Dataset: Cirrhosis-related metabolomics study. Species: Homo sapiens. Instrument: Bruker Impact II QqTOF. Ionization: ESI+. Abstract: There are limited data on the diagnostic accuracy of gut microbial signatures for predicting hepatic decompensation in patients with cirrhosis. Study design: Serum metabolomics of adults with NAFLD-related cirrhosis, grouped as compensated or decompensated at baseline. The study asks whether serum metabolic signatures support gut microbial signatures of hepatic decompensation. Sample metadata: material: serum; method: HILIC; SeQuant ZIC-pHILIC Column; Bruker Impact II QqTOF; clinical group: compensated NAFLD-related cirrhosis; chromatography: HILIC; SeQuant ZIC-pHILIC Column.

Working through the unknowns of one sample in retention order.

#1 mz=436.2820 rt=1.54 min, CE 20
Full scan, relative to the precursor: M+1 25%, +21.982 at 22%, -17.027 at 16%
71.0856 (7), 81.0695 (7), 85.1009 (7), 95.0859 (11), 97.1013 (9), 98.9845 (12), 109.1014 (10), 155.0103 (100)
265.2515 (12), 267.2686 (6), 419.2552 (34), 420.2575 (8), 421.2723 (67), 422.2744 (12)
Ion formula probably C21H43NO6P+. Confidence 0.70.
Peak assignments: 419.2552 C21H40O6P+; 267.2686 C18H35O+; 265.2515 C18H33O+; 155.0103 C3H8O5P+; 109.1014 C8H13+; 98.9845 H4O4P+; 97.1013 C7H13+; 95.0859 C7H11+; 85.1009 C6H13+; 81.0695 C6H9+; 71.0856 C5H11+

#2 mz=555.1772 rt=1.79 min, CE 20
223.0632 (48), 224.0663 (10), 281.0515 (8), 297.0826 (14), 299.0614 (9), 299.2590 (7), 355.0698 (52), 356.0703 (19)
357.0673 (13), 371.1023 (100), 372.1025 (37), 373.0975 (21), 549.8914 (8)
Reads as siloxane background ion. Confidence 0.95.

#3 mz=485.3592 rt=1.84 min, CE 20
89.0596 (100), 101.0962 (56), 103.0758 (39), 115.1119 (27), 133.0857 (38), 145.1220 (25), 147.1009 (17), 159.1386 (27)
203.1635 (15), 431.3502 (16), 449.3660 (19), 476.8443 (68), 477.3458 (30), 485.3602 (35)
Reads as multiply charged ion. Another ion of the same compound would help confirm this. Confidence 0.90.

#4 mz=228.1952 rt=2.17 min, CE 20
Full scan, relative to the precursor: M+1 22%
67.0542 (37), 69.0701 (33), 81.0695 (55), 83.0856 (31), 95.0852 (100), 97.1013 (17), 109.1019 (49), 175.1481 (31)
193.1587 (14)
Ion formula C13H26NO2+; adduct and structure open. A better scan would help confirm this. Confidence 0.98.
Peak assignments: 193.1587 C13H21O+; 175.1481 C13H19+; 109.1019 C8H13+; 97.1013 C7H13+; 95.0852 C7H11+; 83.0856 C6H11+; 81.0695 C6H9+; 69.0701 C5H9+; 67.0542 C5H7+

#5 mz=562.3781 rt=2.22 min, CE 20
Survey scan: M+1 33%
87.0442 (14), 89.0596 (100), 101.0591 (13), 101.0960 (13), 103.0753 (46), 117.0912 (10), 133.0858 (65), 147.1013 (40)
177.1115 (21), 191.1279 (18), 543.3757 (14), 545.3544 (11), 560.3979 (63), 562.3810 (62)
Ion C25H56NO12+, likely [M+NH4]+ of C25H52O12; structure open. Likely class: Organooxygen compounds. A better scan would help confirm this. Confidence 0.92.
Peak assignments: 562.3810 C25H56NO12+ (precursor); 545.3544 C25H53O12+; 191.1279 C9H19O4+; 177.1115 C8H17O4+; 147.1013 C7H15O3+; 133.0858 C6H13O3+; 117.0912 C6H13O2+; 103.0753 C5H11O2+; 101.0960 C6H13O+; 101.0591 C5H9O2+; 89.0596 C4H9O2+; 87.0442 C4H7O2+
Candidates for C25H52O12 [M+NH4]+, with the chance of each: CC(C)OCCOCCOCCOCCOCCOCCOCCOCCOCCOCCOCCO: 0.05; CCOCCOCCOCCOCCOCCOCCOCCOCCOCCOCCOCCOC: 0.04; CC(COCCOCCOCCOCCOCCO)OCC(C)OCC(C)OCCOCCOCCO (in silico): 0.04; something else: 0.87

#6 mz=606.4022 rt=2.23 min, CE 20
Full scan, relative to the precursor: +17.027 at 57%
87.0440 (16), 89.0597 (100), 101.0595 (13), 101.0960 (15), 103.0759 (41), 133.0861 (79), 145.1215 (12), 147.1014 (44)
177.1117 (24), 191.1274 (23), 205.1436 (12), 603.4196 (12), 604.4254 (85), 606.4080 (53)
Ion formula probably C27H60NO13+. This spectrum alone may not be enough to confirm it. Confidence 0.59.
Peak assignments: 606.4080 C27H60NO13+ (precursor); 205.1436 C10H21O4+; 191.1274 C9H19O4+; 177.1117 C8H17O4+; 147.1014 C7H15O3+; 145.1215 C8H17O2+; 133.0861 C6H13O3+; 103.0759 C5H11O2+; 101.0960 C6H13O+; 101.0595 C5H9O2+; 89.0597 C4H9O2+; 87.0440 C4H7O2+

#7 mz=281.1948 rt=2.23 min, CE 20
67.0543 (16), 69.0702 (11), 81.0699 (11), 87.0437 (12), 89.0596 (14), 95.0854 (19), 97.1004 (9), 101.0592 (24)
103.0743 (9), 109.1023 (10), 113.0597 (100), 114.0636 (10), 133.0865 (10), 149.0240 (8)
Ion C13H29O6+, likely [M+H]+ of C13H28O6; structure open. Likely class: Organooxygen compounds. Another ion of the same compound would help confirm this. Confidence 0.84. The spectrum may be mixed.
Peak assignments: 133.0865 C6H13O3+; 113.0597 C6H9O2+; 109.1023 C8H13+; 103.0743 C5H11O2+; 101.0592 C5H9O2+; 97.1004 C7H13+; 95.0854 C7H11+; 89.0596 C4H9O2+; 87.0437 C4H7O2+; 81.0699 C6H9+; 69.0702 C5H9+; 67.0543 C5H7+

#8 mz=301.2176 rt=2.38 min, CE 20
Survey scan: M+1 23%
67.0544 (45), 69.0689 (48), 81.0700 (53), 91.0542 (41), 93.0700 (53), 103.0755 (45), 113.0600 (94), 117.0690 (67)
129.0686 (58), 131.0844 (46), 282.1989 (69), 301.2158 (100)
Ion formula probably C20H29O2+. Confidence 0.87.
Peak assignments: 301.2158 C20H29O2+ (precursor); 131.0844 C10H11+; 129.0686 C10H9+; 117.0690 C9H9+; 113.0600 C6H9O2+; 103.0755 C5H11O2+; 93.0700 C7H9+; 91.0542 C7H7+; 81.0700 C6H9+; 69.0689 C5H9+; 67.0544 C5H7+

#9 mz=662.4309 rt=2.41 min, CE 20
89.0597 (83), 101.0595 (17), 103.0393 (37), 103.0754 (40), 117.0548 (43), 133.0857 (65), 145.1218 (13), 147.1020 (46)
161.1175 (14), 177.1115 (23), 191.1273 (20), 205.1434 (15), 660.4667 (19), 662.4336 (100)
Ion formula probably C30H64NO14+. This spectrum alone may not be enough to confirm it. Confidence 0.54. The spectrum may be mixed.
Peak assignments: 662.4336 C30H64NO14+ (precursor); 205.1434 C10H21O4+; 191.1273 C9H19O4+; 177.1115 C8H17O4+; 161.1175 C8H17O3+; 147.1020 C7H15O3+; 145.1218 C8H17O2+; 133.0857 C6H13O3+; 117.0548 C5H9O3+; 103.0754 C5H11O2+; 103.0393 C4H7O3+; 101.0595 C5H9O2+; 89.0597 C4H9O2+
Candidates for C30H60O14 [M+NH4]+, with the chance of each: CCCCCC(=O)OCCOCCOCCOCCOCCOCCOCCOCCOCCOCCOCCOCCO: 0.33; something else: 0.67

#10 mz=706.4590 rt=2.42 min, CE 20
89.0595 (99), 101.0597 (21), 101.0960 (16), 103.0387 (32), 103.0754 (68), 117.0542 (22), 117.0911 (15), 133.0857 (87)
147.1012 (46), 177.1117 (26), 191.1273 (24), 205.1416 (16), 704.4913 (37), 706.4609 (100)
Ion formula probably C32H68NO15+. This spectrum alone may not be enough to confirm it. Confidence 0.61. The spectrum may be mixed.
Peak assignments: 706.4609 C32H68NO15+ (precursor); 205.1416 C10H21O4+; 191.1273 C9H19O4+; 177.1117 C8H17O4+; 147.1012 C7H15O3+; 133.0857 C6H13O3+; 117.0911 C6H13O2+; 117.0542 C5H9O3+; 103.0754 C5H11O2+; 103.0387 C4H7O3+; 101.0960 C6H13O+; 101.0597 C5H9O2+; 89.0595 C4H9O2+

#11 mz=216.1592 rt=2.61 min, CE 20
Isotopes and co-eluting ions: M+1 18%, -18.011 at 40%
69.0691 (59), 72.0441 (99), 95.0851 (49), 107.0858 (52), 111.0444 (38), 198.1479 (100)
Ion C11H22NO3+, likely [M+H]+ of C11H21NO3; structure open. A better scan would help confirm this. Confidence 0.90.
Peak assignments: 198.1479 C11H20NO2+; 111.0444 C6H7O2+; 107.0858 C8H11+; 95.0851 C7H11+; 72.0441 C3H6NO+; 69.0691 C5H9+
Candidates for C11H21NO3 [M+H]+, with the chance of each: CN(C)C(=O)CCCCCCCC(=O)O (in silico): 0.14; something else: 0.86

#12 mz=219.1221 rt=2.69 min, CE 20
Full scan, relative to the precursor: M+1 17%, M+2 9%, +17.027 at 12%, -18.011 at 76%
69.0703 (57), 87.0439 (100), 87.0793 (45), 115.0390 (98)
[M+H]+ of C10H18O5; best candidate, uncertain: neopentyl glycol glutarate, CC(C)(CO)COC(=O)CCCC(=O)O. Confidence 0.63.
Peak assignments: 115.0390 C5H7O3+; 87.0793 C5H11O+; 87.0439 C4H7O2+; 69.0703 C5H9+
Candidates for C10H18O5 [M+H]+, with the chance of each: neopentyl glycol glutarate, CC(C)(CO)COC(=O)CCCC(=O)O: 0.63; 5-(5-hydroxypentoxy)-5-oxopentanoic acid, O=C(O)CCCC(=O)OCCCCCO: 0.04; something else: 0.33

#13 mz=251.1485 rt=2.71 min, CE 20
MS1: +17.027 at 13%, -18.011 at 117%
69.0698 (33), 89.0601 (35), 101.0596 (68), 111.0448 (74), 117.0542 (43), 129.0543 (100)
Ion formula probably C11H23O6+. Another ion of the same compound would help confirm this. Confidence 0.86.
Peak assignments: 129.0543 C6H9O3+; 117.0542 C5H9O3+; 111.0448 C6H7O2+; 101.0596 C5H9O2+; 89.0601 C4H9O2+; 69.0698 C5H9+

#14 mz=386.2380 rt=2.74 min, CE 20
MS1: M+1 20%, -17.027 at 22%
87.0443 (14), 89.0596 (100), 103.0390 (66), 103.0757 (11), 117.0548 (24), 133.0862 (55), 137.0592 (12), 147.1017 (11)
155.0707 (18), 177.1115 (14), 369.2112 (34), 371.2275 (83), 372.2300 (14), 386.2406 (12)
Ion formula probably C16H36NO9+. This spectrum alone may not be enough to confirm it. Confidence 0.82.
Peak assignments: 386.2406 C16H36NO9+ (precursor); 369.2112 C16H33O9+; 177.1115 C8H17O4+; 155.0707 C8H11O3+; 147.1017 C7H15O3+; 137.0592 C8H9O2+; 133.0862 C6H13O3+; 117.0548 C5H9O3+; 103.0757 C5H11O2+; 103.0390 C4H7O3+; 89.0596 C4H9O2+; 87.0443 C4H7O2+

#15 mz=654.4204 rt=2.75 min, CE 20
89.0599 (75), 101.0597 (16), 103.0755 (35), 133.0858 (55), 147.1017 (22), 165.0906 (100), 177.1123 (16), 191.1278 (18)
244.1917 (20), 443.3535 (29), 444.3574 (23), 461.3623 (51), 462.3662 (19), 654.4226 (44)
Ion formula probably C35H60NO10+. This spectrum alone may not be enough to confirm it. Confidence 0.72. The spectrum may be mixed.
Peak assignments: 654.4226 C35H60NO10+ (precursor); 461.3623 C29H49O4+; 443.3535 C29H47O3+; 244.1917 C13H26NO3+; 191.1278 C9H19O4+; 165.0906 C10H13O2+; 147.1017 C7H15O3+; 103.0755 C5H11O2+; 101.0597 C5H9O2+

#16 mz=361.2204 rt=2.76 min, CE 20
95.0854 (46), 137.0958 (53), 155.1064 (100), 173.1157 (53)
Ion C18H33O7+, likely [M+H]+ of C18H32O7; structure open. A better scan would help confirm this. Confidence 0.87.
Peak assignments: 173.1157 C9H17O3+; 155.1064 C9H15O2+; 137.0958 C9H13O+; 95.0854 C7H11+

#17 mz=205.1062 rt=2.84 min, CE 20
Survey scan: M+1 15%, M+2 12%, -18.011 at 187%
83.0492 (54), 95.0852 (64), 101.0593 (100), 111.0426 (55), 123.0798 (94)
Ion formula probably C9H17O5+. Confidence 0.84.
Peak assignments: 123.0798 C8H11O+; 111.0426 C6H7O2+; 101.0593 C5H9O2+; 95.0852 C7H11+; 83.0492 C5H7O+

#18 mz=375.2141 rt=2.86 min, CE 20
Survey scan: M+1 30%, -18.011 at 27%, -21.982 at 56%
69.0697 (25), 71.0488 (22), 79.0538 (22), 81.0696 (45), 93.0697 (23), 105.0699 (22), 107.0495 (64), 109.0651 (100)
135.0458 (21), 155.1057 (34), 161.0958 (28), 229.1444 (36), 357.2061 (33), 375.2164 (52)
Ion formula probably C20H32NaO5+. Another ion of the same compound would help confirm this. Confidence 0.70.
Peak assignments: 375.2164 C20H32NaO5+ (precursor); 357.2061 C20H30NaO4+; 229.1444 C12H21O4+; 161.0958 C11H13O+; 109.0651 C7H9O+; 107.0495 C7H7O+; 105.0699 C8H9+; 93.0697 C7H9+; 81.0696 C6H9+; 79.0538 C6H7+; 71.0488 C4H7O+; 69.0697 C5H9+

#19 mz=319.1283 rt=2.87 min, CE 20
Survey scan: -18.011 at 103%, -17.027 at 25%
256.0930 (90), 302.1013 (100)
Ion formula C16H19N2O5+; adduct and structure open. A better scan would help confirm this. Confidence 0.96.
Peak assignments: 302.1013 C16H16NO5+

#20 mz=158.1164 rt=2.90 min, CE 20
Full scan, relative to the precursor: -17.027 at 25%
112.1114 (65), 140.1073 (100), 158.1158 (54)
Ion C8H16NO2+, likely [M+H]+ of C8H15NO2; structure open. A better scan would help confirm this. Confidence 0.92.
Peak assignments: 158.1158 C8H16NO2+ (precursor); 140.1073 C8H14NO+; 112.1114 C7H14N+

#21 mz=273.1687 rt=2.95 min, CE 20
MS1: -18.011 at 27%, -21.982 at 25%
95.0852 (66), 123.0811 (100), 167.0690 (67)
Ion formula probably C14H25O5+. A better scan would help confirm this. Confidence 0.72.
Peak assignments: 123.0811 C8H11O+; 95.0852 C7H11+

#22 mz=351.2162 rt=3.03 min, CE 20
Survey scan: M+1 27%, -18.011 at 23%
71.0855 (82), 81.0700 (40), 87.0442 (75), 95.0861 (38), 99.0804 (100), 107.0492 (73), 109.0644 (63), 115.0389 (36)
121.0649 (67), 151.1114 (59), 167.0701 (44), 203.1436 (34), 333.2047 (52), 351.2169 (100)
Ion C20H31O5+, likely [M+H]+ of C20H30O5; structure open. Confidence 0.79.
Peak assignments: 351.2169 C20H31O5+ (precursor); 333.2047 C20H29O4+; 203.1436 C14H19O+; 167.0701 C9H11O3+; 151.1114 C10H15O+; 121.0649 C8H9O+; 115.0389 C5H7O3+; 109.0644 C7H9O+; 107.0492 C7H7O+; 99.0804 C6H11O+; 95.0861 C7H11+; 87.0442 C4H7O2+; 81.0700 C6H9+; 71.0855 C5H11+

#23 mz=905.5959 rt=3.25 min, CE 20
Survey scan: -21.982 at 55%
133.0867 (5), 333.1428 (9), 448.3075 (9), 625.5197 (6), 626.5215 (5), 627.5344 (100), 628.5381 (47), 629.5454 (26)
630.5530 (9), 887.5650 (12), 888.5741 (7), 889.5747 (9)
Ion formula probably C47H87NO13P+. What was isolated is the M+1 isotope of that ion. Confidence 0.76.

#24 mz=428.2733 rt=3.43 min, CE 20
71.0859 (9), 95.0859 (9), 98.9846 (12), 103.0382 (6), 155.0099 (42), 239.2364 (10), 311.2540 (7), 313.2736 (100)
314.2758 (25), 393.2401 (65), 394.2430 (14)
Ion formula C19H43NO7P+; adduct and structure open.

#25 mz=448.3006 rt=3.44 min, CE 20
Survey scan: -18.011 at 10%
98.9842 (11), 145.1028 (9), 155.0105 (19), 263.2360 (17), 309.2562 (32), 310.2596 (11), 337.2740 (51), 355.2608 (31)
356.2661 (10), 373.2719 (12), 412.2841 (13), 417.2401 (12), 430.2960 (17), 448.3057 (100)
Ion formula probably C26H42NO5+. Likely class: Steroids and steroid derivatives. A better scan would help confirm this. Confidence 0.84.
Peak assignments: 448.3057 C26H42NO5+ (precursor); 430.2960 C26H40NO4+; 412.2841 C26H38NO3+; 373.2719 C24H37O3+; 355.2608 C24H35O2+; 337.2740 C21H37O3+; 309.2562 C23H33+; 263.2360 C18H31O+; 145.1028 C11H13+
Candidates for C26H43NO6 [M+H-H2O]+, with the chance of each: glycocholic acid, CC(CCC(=O)NCC(=O)O)C1CCC2C3C(O)CC4CC(O)CCC4(C)C3CC(O)C12C: 0.11; something else: 0.89

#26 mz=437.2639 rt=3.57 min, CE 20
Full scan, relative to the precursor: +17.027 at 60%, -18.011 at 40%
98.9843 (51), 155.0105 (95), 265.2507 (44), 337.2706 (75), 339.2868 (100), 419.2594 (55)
Ion C21H42O7P+, likely [M+H]+ of C21H41O7P; structure open. Confidence 0.83.
Peak assignments: 419.2594 C21H40O6P+; 339.2868 C21H39O3+; 337.2706 C21H37O3+; 265.2507 C18H33O+; 155.0105 C3H8O5P+; 98.9843 H4O4P+

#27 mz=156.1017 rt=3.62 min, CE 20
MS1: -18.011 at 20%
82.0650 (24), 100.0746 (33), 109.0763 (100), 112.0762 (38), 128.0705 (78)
Ion C8H14NO2+, likely [M+H]+ of C8H13NO2; structure open. Confidence 0.71.
Peak assignments: 128.0705 C6H10NO2+; 112.0762 C6H10NO+; 100.0746 C5H10NO+; 82.0650 C5H8N+

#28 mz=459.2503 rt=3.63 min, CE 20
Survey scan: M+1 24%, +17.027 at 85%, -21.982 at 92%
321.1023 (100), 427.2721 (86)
Ion formula probably C21H41NaO7P+. Another ion of the same compound would help confirm this. Some main peaks are unassigned, so the spectrum may be mixed.

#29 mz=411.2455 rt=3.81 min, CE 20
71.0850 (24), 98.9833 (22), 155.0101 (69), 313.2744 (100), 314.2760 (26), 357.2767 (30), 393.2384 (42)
Probably LPA 16:0, C19H39O7P, as [M+H]+. Confidence 0.73.
Peak assignments: 393.2384 C19H38O6P+; 313.2744 C19H37O3+; 155.0101 C3H8O5P+; 98.9833 H4O4P+; 71.0850 C5H11+
